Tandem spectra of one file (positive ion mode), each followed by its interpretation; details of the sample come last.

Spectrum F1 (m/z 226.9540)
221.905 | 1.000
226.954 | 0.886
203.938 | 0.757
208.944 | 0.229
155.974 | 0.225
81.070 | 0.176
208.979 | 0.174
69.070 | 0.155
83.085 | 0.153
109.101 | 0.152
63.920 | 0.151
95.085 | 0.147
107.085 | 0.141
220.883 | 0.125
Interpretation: Likely inorganic or metal-containing ion. This scan alone may not settle the call. RT = 0.9 min

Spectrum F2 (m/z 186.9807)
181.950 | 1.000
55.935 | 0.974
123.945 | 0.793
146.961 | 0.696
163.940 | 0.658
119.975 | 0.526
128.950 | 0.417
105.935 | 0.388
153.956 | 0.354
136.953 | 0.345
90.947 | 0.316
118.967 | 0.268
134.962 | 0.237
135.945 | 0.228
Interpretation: Likely inorganic or metal-containing ion. RT = 0.9 min

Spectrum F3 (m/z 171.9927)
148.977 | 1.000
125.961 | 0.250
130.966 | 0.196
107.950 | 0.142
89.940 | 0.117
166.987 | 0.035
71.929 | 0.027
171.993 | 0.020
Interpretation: Likely inorganic or metal-containing ion. RT = 1.0 min

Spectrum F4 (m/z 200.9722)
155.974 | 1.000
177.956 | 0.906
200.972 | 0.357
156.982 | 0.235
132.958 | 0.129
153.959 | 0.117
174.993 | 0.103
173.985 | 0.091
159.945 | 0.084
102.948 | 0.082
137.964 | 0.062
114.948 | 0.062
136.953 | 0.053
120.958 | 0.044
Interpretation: Likely inorganic or metal-containing ion. RT = 1.0 min

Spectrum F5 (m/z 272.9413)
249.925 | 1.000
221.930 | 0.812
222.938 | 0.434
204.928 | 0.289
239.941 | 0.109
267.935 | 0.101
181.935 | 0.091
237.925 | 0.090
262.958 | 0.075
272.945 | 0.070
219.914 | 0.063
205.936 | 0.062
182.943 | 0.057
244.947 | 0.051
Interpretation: Likely inorganic or metal-containing ion. RT = 1.1 min

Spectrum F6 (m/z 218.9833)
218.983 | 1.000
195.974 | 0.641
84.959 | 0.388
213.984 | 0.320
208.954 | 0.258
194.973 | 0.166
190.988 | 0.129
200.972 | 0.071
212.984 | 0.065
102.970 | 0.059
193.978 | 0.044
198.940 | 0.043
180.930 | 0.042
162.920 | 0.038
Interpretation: Likely inorganic or metal-containing ion. RT = 1.1 min

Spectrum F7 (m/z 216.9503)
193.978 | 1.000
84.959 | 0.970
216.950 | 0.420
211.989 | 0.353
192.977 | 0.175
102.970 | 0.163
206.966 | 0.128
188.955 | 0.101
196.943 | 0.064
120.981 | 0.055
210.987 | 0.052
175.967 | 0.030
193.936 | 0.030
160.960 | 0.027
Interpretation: Likely inorganic or metal-containing ion. RT = 1.1 min

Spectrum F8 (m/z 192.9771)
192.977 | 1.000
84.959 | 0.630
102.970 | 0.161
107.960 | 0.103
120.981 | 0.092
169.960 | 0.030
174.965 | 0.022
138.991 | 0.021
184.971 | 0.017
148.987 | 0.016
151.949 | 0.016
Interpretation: Likely inorganic or metal-containing ion. This scan alone may not settle the call. RT = 1.1 min

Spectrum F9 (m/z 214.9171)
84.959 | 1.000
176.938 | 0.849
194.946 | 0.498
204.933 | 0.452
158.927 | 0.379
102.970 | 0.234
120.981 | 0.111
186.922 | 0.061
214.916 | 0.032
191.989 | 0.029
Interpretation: Likely inorganic or metal-containing ion. RT = 1.1 min

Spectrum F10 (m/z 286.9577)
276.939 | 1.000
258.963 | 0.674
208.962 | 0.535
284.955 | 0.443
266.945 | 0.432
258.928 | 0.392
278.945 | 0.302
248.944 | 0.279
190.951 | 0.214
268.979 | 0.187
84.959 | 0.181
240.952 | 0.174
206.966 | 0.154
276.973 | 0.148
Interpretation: Likely inorganic or metal-containing ion. RT = 1.1 min

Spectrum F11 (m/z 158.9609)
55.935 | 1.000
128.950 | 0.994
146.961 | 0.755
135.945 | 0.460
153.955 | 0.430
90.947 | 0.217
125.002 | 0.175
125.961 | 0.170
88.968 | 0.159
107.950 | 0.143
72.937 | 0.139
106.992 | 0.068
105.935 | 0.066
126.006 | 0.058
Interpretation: Likely inorganic or metal-containing ion. RT = 1.1 min

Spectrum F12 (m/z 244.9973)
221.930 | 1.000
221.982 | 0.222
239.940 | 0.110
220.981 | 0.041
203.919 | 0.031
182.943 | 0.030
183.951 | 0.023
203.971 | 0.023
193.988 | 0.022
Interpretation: Likely inorganic or metal-containing ion. This scan alone may not settle the call. RT = 1.1 min

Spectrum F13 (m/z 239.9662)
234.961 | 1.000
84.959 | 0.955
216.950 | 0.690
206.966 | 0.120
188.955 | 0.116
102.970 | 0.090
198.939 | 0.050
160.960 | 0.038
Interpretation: Likely inorganic or metal-containing ion. RT = 1.1 min

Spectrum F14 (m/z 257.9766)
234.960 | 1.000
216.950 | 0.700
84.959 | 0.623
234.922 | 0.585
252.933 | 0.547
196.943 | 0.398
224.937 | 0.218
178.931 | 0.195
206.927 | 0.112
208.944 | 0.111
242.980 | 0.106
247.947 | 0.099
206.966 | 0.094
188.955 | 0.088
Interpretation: Likely inorganic or metal-containing ion. RT = 1.1 min

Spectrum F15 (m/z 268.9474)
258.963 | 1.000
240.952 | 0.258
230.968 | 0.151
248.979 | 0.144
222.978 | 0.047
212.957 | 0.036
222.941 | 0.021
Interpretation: Likely inorganic or metal-containing ion. RT = 1.1 min

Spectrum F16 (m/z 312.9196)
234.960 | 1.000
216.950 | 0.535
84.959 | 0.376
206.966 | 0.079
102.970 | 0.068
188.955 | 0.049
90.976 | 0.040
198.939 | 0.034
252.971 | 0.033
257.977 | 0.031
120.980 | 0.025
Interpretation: Likely inorganic or metal-containing ion. RT = 1.1 min

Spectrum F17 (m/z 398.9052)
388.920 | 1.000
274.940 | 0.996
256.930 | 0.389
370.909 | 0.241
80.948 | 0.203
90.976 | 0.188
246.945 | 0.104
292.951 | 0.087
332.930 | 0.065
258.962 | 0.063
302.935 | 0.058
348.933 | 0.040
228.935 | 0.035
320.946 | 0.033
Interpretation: Likely inorganic or metal-containing ion. RT = 1.1 min

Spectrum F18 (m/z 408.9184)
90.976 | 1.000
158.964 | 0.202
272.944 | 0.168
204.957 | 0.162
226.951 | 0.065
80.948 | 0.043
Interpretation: Likely inorganic or metal-containing ion. RT = 1.2 min

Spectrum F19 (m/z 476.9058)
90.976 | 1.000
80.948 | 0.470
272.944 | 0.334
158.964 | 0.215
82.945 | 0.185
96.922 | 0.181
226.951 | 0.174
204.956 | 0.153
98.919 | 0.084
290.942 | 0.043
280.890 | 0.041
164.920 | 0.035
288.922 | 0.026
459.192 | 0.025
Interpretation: Likely inorganic or metal-containing ion. RT = 1.2 min

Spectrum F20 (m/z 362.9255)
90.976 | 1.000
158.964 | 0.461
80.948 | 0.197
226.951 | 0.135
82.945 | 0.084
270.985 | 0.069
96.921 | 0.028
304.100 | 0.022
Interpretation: Likely inorganic or metal-containing ion. RT = 1.2 min

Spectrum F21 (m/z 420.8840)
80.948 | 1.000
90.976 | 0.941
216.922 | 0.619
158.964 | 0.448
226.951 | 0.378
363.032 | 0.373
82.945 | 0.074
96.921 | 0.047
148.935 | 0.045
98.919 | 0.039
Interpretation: Likely inorganic or metal-containing ion. RT = 1.2 min

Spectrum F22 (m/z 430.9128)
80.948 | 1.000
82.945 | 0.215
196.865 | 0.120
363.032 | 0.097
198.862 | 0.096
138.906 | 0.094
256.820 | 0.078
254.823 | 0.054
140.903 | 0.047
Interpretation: Likely inorganic or metal-containing ion. RT = 1.2 min

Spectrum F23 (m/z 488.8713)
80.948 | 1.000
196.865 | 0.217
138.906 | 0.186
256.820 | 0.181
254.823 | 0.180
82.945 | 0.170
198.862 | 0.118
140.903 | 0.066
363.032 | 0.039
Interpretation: Likely inorganic or metal-containing ion. RT = 1.2 min

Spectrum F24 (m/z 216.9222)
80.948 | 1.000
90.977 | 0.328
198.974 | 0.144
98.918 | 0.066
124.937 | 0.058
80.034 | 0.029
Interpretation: Likely inorganic or metal-containing ion. RT = 1.2 min

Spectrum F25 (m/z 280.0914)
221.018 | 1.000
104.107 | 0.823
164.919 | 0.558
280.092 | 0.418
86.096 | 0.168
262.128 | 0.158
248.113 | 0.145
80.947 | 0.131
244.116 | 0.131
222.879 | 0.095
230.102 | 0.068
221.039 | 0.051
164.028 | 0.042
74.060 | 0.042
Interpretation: Likely Glycero-3-phosphocholine, C[N+](C)(C)CCOP(=O)([O-])OCC(O)CO (C8H20NO6P, [M+Na]+). RT = 1.2 min.
Annotated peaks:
280.092: C8H20NNaO6P+ precursor
221.018: C5H11NaO6P+ (piece *CCOP(=O)([O-])OCC(O)CO)
104.107: C5H14NO+ choline
86.096: C5H12N+
74.060: C3H8NO+
Structure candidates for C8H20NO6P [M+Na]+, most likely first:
Glycero-3-phosphocholine, C[N+](C)(C)CCOP(=O)([O-])OCC(O)CO (0.81)
beta-glycerylphosphocholine, C[N+](C)(C)CCOP(=O)([O-])OC(CO)CO (0.03)
not listed (0.16)

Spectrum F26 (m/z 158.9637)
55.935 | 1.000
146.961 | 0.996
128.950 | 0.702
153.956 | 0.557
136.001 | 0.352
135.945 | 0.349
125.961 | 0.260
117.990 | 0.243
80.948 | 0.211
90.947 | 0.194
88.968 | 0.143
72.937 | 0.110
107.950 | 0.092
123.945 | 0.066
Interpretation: Likely inorganic or metal-containing ion. RT = 1.2 min

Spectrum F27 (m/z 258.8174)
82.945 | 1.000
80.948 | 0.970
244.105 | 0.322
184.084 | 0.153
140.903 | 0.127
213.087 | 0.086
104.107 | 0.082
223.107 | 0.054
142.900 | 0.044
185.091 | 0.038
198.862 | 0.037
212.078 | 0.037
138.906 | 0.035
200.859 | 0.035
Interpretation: Likely inorganic or metal-containing ion. This scan alone may not settle the call. RT = 1.2 min

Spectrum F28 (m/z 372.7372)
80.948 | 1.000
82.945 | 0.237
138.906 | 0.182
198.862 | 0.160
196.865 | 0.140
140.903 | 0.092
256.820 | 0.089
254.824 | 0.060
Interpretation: Likely inorganic or metal-containing ion. RT = 1.2 min

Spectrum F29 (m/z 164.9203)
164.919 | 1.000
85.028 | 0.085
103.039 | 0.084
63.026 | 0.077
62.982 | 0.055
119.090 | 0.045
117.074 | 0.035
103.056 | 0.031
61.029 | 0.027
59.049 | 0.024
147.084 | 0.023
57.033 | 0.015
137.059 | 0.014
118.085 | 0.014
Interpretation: No confident formula. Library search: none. RT = 1.2 min

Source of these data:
Source given for the study: environmental samples
Preparation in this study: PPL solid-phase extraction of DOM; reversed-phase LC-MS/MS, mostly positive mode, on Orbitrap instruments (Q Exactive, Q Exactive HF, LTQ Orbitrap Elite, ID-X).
Material: algae extract 5% in marine DOM
Extract: PPL solid-phase extraction
Method: laboratory 16
Project: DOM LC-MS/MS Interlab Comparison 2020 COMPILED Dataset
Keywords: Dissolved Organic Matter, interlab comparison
